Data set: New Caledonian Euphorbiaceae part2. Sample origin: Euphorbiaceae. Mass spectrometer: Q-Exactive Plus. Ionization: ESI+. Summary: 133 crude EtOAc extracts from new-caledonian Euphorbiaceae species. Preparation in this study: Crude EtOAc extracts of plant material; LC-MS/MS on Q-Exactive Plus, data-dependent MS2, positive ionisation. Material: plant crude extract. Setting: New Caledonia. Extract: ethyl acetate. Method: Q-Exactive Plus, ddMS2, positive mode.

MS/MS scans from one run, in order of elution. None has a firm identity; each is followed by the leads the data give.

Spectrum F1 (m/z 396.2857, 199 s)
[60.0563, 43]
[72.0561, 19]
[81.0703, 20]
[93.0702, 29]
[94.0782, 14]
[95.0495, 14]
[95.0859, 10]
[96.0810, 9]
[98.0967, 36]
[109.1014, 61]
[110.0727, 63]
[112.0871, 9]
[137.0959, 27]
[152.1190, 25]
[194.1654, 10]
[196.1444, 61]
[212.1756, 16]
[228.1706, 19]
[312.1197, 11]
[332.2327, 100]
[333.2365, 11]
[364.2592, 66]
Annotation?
Fragments with one fitting formula: 112.0871 C5H10N3+, 109.1014 C8H13+, 98.0967 C6H12N+, 96.0810 C6H10N+, 95.0859 C7H11+, 95.0495 C6H7O+, 93.0702 C7H9+, 81.0703 C6H9+, 72.0561 C2H6N3+.

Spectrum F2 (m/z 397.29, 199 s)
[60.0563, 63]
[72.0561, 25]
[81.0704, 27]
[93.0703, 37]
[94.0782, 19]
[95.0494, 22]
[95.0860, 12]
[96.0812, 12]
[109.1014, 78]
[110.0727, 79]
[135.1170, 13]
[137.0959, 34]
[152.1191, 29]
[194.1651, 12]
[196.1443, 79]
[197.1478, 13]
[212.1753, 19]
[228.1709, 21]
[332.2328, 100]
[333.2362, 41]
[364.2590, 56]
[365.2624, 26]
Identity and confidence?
Ion formula probably C21H38N3O4+. The selected precursor is its M+1 isotope peak. Confidence 0.52.

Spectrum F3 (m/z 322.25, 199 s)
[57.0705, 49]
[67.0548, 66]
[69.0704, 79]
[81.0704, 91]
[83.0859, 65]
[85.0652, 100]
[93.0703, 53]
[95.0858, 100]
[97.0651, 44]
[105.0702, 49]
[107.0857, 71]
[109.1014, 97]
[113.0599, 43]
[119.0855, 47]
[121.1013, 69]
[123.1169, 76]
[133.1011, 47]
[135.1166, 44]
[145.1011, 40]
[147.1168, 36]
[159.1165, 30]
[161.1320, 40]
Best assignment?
Fragments with one fitting formula: 147.1168 C11H15+, 145.1011 C11H13+, 133.1011 C10H13+, 123.1169 C9H15+, 119.0855 C9H11+, 113.0599 C6H9O2+, 109.1014 C8H13+, 107.0857 C8H11+, 105.0702 C8H9+, 97.0651 C6H9O+, 95.0858 C7H11+, 93.0703 C7H9+, 85.0652 C5H9O+, 83.0859 C6H11+, 81.0704 C6H9+, 69.0704 C5H9+, 67.0548 C5H7+, 57.0705 C4H9+.

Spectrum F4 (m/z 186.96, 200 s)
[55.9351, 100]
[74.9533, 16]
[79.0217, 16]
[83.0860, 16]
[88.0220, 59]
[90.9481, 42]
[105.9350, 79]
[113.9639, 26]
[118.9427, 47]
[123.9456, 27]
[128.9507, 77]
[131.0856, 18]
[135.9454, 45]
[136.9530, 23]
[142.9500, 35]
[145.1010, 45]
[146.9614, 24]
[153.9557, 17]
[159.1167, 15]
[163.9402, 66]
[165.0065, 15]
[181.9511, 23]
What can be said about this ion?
Likely inorganic or metal-containing ion. Confidence 0.80.

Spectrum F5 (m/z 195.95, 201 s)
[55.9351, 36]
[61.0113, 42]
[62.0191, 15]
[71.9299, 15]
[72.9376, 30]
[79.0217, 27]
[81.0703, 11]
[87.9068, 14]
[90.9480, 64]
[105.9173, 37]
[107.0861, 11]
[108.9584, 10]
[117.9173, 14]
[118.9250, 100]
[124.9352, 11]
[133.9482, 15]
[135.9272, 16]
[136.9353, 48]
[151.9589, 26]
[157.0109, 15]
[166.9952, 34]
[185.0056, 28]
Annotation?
Likely inorganic or metal-containing ion. Confidence 0.80.

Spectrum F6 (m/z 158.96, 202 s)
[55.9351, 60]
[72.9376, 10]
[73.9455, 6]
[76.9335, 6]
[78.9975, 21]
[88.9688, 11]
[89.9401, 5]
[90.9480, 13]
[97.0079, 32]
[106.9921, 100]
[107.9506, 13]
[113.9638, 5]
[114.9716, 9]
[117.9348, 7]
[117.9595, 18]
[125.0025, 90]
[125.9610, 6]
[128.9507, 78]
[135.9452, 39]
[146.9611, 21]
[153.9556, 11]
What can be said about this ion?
Likely inorganic or metal-containing ion. Confidence 0.80.

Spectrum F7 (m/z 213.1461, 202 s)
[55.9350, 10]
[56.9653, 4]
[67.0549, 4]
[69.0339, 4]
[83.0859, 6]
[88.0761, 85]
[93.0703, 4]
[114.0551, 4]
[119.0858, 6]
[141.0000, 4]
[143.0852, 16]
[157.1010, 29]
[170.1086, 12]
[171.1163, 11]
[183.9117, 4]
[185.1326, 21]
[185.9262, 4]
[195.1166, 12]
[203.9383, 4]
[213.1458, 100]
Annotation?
Unknown.

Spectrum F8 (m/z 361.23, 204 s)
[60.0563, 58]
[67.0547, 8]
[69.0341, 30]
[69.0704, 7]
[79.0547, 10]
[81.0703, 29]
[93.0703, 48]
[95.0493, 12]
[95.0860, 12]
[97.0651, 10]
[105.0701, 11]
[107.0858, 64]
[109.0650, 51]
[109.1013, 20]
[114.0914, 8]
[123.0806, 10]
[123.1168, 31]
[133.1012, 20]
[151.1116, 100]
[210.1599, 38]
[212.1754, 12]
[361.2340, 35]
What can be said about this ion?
Fragments with one fitting formula: 133.1012 C10H13+, 123.1168 C9H15+, 123.0806 C8H11O+, 114.0914 C6H12NO+, 109.1013 C8H13+, 109.0650 C7H9O+, 107.0858 C8H11+, 105.0701 C8H9+, 97.0651 C6H9O+, 95.0860 C7H11+, 95.0493 C6H7O+, 93.0703 C7H9+, 81.0703 C6H9+, 79.0547 C6H7+, 69.0704 C5H9+, 69.0341 C4H5O+, 67.0547 C5H7+.

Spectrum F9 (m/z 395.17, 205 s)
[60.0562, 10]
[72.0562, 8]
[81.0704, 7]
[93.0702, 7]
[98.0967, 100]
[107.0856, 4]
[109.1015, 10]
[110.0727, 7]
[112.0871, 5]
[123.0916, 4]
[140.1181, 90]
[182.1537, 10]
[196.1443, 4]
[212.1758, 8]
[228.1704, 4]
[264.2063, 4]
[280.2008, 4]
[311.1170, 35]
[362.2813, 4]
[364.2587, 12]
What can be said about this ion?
Fragments with one fitting formula: 140.1181 C7H14N3+, 112.0871 C5H10N3+, 109.1015 C8H13+, 98.0967 C6H12N+, 93.0702 C7H9+, 81.0704 C6H9+.

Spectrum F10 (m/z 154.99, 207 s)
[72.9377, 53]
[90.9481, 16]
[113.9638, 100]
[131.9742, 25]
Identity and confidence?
Likely inorganic or metal-containing ion. Confidence 0.80.

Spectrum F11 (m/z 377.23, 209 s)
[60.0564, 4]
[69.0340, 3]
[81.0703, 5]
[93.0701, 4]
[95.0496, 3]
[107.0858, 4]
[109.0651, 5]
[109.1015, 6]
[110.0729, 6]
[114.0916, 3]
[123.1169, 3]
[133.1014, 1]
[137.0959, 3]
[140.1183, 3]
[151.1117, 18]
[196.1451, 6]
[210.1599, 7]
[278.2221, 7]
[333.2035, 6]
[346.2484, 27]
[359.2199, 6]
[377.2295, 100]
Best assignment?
Fragments with one fitting formula: 140.1183 C7H14N3+, 133.1014 C10H13+, 123.1169 C9H15+, 114.0916 C6H12NO+, 109.1015 C8H13+, 109.0651 C7H9O+, 107.0858 C8H11+, 95.0496 C6H7O+, 93.0701 C7H9+, 81.0703 C6H9+, 69.0340 C4H5O+.

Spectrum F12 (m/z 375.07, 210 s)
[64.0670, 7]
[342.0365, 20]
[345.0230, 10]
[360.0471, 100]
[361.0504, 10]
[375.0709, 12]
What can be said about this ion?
Not annotated.

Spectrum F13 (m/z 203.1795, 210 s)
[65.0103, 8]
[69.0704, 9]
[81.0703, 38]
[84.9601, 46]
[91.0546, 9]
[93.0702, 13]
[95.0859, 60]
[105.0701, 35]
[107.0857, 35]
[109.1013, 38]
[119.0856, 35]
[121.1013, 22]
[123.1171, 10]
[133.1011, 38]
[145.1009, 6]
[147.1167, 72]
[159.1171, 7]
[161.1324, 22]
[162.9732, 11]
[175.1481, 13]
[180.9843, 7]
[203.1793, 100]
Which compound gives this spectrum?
Fragments with one fitting formula: 161.1324 C12H17+, 159.1171 C12H15+, 147.1167 C11H15+, 133.1011 C10H13+, 123.1171 C9H15+, 119.0856 C9H11+, 109.1013 C8H13+, 107.0857 C8H11+, 105.0701 C8H9+, 95.0859 C7H11+, 93.0702 C7H9+, 91.0546 C7H7+, 81.0703 C6H9+, 69.0704 C5H9+.

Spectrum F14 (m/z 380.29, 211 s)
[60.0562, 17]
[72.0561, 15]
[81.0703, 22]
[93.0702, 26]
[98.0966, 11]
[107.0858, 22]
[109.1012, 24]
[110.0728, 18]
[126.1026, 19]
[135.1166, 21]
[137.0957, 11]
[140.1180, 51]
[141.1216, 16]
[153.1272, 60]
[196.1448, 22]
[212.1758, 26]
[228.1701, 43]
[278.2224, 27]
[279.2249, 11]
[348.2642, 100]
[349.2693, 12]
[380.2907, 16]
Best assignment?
Fragments with one fitting formula: 140.1180 C7H14N3+, 126.1026 C6H12N3+, 109.1012 C8H13+, 107.0858 C8H11+, 98.0966 C6H12N+, 93.0702 C7H9+, 81.0703 C6H9+, 72.0561 C2H6N3+.

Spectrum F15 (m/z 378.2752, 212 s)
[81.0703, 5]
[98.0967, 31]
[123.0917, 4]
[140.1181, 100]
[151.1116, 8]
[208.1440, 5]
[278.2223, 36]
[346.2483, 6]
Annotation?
Fragments with one fitting formula: 140.1181 C7H14N3+, 98.0967 C6H12N+, 81.0703 C6H9+.

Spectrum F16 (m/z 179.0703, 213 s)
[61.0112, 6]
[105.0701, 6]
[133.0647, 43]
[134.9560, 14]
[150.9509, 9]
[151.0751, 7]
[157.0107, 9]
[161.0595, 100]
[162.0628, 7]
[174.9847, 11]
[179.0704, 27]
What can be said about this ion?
Fragments with one fitting formula: 105.0701 C8H9+. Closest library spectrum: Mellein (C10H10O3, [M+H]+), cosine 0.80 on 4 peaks; too weak to name it.

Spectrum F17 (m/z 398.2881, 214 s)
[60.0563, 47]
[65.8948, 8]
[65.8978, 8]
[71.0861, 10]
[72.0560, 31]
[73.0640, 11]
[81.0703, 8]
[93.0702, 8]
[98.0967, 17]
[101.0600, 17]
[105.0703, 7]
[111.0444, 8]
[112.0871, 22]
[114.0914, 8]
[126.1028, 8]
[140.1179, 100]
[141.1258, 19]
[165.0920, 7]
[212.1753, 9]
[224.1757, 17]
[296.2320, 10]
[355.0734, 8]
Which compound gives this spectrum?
Fragments with one fitting formula: 165.0920 C10H13O2+, 126.1028 C6H12N3+, 114.0914 C6H12NO+, 112.0871 C5H10N3+, 111.0444 C6H7O2+, 105.0703 C8H9+, 101.0600 C5H9O2+, 98.0967 C6H12N+, 93.0702 C7H9+, 81.0703 C6H9+, 72.0560 C2H6N3+, 71.0861 C5H11+.

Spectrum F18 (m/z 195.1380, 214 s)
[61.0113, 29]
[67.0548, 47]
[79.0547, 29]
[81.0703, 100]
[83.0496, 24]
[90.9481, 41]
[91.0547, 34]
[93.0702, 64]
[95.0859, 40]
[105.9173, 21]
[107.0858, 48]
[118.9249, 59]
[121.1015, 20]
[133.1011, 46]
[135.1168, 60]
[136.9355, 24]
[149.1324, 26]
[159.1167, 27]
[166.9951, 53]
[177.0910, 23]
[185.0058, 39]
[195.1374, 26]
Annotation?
Fragments with one fitting formula: 149.1324 C11H17+, 133.1011 C10H13+, 107.0858 C8H11+, 95.0859 C7H11+, 93.0702 C7H9+, 91.0547 C7H7+, 83.0496 C5H7O+, 81.0703 C6H9+, 79.0547 C6H7+, 67.0548 C5H7+. Commonly read as 91.0547 (benzyl or tropylium), though other structures fit.

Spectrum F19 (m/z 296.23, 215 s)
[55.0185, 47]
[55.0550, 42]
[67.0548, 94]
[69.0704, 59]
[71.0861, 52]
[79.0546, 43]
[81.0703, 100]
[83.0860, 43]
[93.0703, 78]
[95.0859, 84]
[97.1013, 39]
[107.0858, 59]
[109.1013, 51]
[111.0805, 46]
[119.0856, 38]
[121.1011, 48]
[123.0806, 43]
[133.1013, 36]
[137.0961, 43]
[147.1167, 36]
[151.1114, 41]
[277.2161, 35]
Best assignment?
Ion formula probably C18H31O3+. The selected precursor is its M+1 isotope peak. Confidence 0.83.

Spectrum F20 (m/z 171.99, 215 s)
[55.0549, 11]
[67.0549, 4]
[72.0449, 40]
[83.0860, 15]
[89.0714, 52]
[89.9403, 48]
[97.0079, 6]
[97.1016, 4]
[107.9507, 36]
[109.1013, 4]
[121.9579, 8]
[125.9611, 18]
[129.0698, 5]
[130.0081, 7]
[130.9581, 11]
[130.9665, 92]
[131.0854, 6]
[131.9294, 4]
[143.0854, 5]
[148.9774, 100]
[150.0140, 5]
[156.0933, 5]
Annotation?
Likely inorganic or metal-containing ion. Confidence 0.80.

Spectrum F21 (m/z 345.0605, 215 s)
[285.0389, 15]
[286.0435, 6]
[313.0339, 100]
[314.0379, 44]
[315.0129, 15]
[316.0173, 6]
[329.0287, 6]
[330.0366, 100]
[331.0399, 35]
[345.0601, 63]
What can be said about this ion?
Not annotated.

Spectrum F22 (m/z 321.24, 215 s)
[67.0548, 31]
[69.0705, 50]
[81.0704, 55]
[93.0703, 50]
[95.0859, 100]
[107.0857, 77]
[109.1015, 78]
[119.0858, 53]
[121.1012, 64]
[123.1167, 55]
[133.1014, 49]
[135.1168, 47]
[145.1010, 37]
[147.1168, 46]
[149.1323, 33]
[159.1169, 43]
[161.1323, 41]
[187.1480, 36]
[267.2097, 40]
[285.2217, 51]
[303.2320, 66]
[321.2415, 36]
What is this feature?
Fragments with one fitting formula: 123.1167 C9H15+, 119.0858 C9H11+, 109.1015 C8H13+, 107.0857 C8H11+, 95.0859 C7H11+, 93.0703 C7H9+, 81.0704 C6H9+, 69.0705 C5H9+, 67.0548 C5H7+.
